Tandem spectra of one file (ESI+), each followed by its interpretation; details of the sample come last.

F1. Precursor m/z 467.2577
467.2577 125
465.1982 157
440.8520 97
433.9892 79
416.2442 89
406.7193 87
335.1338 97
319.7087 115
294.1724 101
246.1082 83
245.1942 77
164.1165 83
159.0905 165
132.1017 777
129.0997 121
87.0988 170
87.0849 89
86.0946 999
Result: By mass alone: 86.0946 C5H12N+. Possible markers: 86.0946 (leucine or isoleucine immonium). No formula scored well. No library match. Retention 2.5 min.

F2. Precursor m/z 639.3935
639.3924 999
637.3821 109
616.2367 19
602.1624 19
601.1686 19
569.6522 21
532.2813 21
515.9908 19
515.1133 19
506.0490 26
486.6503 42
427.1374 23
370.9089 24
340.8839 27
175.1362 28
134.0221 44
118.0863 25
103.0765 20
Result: By mass alone: 118.0863 C5H12NO2+, 103.0765 C5H11O2+. No formula scored well. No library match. Retention 3.2 min.

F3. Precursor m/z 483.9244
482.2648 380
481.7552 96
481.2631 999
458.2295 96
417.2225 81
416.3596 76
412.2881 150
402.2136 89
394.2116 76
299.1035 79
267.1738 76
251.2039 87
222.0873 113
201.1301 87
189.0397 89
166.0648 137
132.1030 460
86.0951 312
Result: By mass alone: 132.1030 C6H14NO2+, 86.0951 C5H12N+. Possible markers: 86.0951 (leucine or isoleucine immonium). No formula scored well. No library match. Retention 2.5 min.

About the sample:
Organism: Homo sapiens
Mass spectrometer: maXis
Study: DrugMetabolism
